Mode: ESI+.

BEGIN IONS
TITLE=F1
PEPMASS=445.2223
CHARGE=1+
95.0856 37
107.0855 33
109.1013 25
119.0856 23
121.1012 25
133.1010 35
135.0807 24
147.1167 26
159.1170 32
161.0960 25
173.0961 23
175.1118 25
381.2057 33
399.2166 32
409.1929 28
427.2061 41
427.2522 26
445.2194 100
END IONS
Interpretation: Neutral losses: CH2O2 to 399.2166, CH2O2 + H2O to 381.2057. Assigned ions: 399.2166 C24H31O5+, 381.2057 C24H29O4+, 159.1170 C12H15+, 133.1010 C10H13+, 107.0855 C8H11+, 95.0856 C7H11+. Ion formula C25H33O7+; adduct and structure open. Retention time: 8.4 min.

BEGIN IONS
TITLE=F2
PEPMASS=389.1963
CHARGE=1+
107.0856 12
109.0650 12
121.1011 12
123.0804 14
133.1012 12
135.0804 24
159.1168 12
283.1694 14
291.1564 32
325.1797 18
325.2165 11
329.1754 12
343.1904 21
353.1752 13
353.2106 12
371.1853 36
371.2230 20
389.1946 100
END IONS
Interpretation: Neutral losses: H2O to 371.1853, 2 H2O to 353.1752, CH2O2 to 343.1904, CH2O2 + H2O to 325.1797. Fragment formulas: 371.1853 C22H27O5+, 343.1904 C21H27O4+, 135.0804 C9H11O+. Ion C22H29O6+, likely [M+H]+ of C22H28O6; structure open. Retention time: 8.4 min.
Possible structures for C22H28O6 [M+H]+ (probability): Quassin, COC1=CC(C)C2CC3OC(=O)CC4C(C)=C(OC)C(=O)C(C2(C)C1=O)C34C, p=0.44; COC1=CC(C)C2CC3OC(=O)C=C4C(C)C5OCOC5C(C43C)C2(C)C1=O, p=0.05; none of these, p=0.51

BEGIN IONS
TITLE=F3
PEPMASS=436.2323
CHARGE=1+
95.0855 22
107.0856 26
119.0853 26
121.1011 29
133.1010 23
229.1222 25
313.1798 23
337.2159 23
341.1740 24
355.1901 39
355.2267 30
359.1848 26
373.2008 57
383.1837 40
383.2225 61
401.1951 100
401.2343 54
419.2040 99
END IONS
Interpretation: Neutral losses: H2O + NH3 to 401.1951. Ion C23H34NO7+, likely [M+NH4]+ of C23H30O7; structure open. This scan alone may not settle the call. Retention time: 8.5 min.

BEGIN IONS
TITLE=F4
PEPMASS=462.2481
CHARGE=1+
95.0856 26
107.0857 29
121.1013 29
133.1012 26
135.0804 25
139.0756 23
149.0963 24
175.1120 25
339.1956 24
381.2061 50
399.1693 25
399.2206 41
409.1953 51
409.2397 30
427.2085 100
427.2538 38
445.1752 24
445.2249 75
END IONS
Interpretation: Tentative composition C25H36NO7+. This ion alone may not settle the call. Retention time: 8.5 min.

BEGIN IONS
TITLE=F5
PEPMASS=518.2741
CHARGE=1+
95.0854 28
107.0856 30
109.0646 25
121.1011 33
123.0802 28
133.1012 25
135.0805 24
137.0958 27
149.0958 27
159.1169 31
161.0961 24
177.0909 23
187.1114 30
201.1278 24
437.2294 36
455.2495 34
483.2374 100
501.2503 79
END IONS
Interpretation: Neutral losses: H2O + NH3 to 483.2374. Assigned ions: 483.2374 C28H35O7+, 187.1114 C13H15O+, 159.1169 C12H15+, 123.0802 C8H11O+, 121.1011 C9H13+, 107.0856 C8H11+. Ion C28H40NO8+, likely [M+NH4]+ of C28H36O8; structure open. Retention time: 8.6 min.

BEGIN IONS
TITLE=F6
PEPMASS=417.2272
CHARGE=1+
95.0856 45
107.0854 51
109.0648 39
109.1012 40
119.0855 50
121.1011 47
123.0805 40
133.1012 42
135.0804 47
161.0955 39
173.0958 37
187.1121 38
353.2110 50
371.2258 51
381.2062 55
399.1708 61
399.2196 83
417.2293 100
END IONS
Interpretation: Neutral losses: 2 H2O to 381.2062, CH2O2 + H2O to 353.2110. Fragments: 381.2062 C24H29O4+, 353.2110 C23H29O3+, 119.0855 C9H11+, 107.0854 C8H11+. Ion C24H33O6+, likely [M+H]+ of C24H32O6; structure open. Retention time: 8.6 min.

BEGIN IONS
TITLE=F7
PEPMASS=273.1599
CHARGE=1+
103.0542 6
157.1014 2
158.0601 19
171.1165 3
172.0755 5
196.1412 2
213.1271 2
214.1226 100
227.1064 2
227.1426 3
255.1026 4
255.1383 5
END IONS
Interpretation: Peaks explained: 214.1226 C14H16NO+, 172.0755 C11H10NO+, 158.0601 C10H8NO+, 103.0542 C8H7+. Ion C16H21N2O2+, likely [M+H]+ of C16H20N2O2; structure open. Retention time: 8.6 min.

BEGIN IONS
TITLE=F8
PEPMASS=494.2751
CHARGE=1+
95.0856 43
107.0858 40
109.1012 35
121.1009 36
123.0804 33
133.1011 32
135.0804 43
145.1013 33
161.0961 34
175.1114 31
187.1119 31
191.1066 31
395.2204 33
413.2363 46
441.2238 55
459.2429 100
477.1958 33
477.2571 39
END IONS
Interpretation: Fragment formulas: 161.0961 C11H13O+, 135.0804 C9H11O+, 121.1009 C9H13+, 109.1012 C8H13+, 107.0858 C8H11+, 95.0856 C7H11+. Ion formula C26H40NO8+; adduct and structure open. Retention time: 8.6 min.

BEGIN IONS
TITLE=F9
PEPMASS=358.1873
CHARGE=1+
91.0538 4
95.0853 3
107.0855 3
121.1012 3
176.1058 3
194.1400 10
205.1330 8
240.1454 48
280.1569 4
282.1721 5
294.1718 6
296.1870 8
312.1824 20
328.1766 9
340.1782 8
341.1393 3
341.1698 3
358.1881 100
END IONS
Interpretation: Neutral losses: CH2O to 328.1766, CH2O2 to 312.1824, CH2O2 + H2O to 294.1718. Main product ions: 328.1766 C17H22N5O2+, 312.1824 C17H22N5O+, 296.1870 C17H22N5+, 240.1454 C10H18N5O2+, 205.1330 C12H17N2O+, 194.1400 C9H16N5+. Ion C18H24N5O3+, likely [M+H]+ of C18H23N5O3; structure open. Retention time: 8.6 min.

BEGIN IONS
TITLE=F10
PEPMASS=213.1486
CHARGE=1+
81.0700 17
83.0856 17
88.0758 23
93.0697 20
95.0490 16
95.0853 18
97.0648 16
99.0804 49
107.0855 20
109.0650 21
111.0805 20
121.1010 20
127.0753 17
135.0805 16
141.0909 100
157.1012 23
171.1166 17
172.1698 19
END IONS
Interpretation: By mass alone: 141.0909 C8H13O2+, 121.1010 C9H13+, 111.0805 C7H11O+, 109.0650 C7H9O+, 107.0855 C8H11+, 99.0804 C6H11O+, 95.0853 C7H11+, 93.0697 C7H9+. Retention time: 8.7 min.

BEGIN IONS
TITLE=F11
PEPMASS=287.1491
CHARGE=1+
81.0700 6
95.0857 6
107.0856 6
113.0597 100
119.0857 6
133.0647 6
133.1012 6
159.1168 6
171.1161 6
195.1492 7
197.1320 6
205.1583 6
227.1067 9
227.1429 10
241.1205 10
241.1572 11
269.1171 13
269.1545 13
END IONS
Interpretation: Ion C14H23O6+, likely [M+H]+ of C14H22O6; structure open. Retention time: 8.7 min.
Possible structures for C14H22O6 [M+H]+ (probability): C=C(C)C(=O)OCCOCCOCCOC(=O)C(=C)C, p=0.48; none of these, p=0.52

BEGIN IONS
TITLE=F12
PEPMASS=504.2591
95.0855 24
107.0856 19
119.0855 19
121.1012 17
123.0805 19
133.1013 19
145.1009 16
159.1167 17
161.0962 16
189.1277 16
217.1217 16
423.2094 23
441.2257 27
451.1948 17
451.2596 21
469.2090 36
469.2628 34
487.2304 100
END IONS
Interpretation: Assigned ions: 441.2257 C26H33O6+, 95.0855 C7H11+. Tentative composition C27H38NO8+. Retention time: 8.7 min.

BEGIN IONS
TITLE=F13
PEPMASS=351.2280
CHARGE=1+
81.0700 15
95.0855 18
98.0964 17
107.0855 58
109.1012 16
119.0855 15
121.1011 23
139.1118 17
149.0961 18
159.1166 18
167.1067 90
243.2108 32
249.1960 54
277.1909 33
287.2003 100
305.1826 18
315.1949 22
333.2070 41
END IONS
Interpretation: Ion C19H31N2O4+, likely [M+H]+ of C19H30N2O4; structure open. This scan alone may not settle the call. Retention time: 8.8 min.
Possible structures (probability): CCCC(C(=O)OCC)N1C(=O)C2CC3CCCCC3N2C(=O)C1C as [M+H]+, p=0.16; Perindopril, CCCC(NC(C)C(=O)N1C(C(=O)O)CC2CCCCC21)C(=O)OCC as [M+H-H2O]+, p=0.08; none of these, p=0.76

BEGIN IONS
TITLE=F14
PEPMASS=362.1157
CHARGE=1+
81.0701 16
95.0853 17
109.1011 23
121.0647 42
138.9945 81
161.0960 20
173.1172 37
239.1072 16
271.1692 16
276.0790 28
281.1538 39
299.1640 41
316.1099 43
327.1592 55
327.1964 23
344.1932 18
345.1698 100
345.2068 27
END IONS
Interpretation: Neutral losses: CH2O2 to 316.1099. Ion formula C19H21ClNO4+; adduct and structure open. Retention time: 8.8 min.

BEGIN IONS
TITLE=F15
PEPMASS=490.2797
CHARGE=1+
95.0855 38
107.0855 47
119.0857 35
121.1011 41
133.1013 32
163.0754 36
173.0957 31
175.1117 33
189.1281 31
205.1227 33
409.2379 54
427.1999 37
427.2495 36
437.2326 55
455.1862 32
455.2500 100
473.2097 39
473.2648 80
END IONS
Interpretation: Tentative composition C27H40NO7+. This ion alone may not settle the call. Retention time: 8.9 min.

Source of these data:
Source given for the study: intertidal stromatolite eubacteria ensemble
MS platform: Q Exactive
Preparation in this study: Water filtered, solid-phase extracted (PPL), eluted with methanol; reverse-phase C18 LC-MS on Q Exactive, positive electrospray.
This injection: material: pool water (dissolved organic matter); site: S1; setting: stromatolite barrage pool; method: C18 reverse phase, positive ESI, Q Exactive
Study: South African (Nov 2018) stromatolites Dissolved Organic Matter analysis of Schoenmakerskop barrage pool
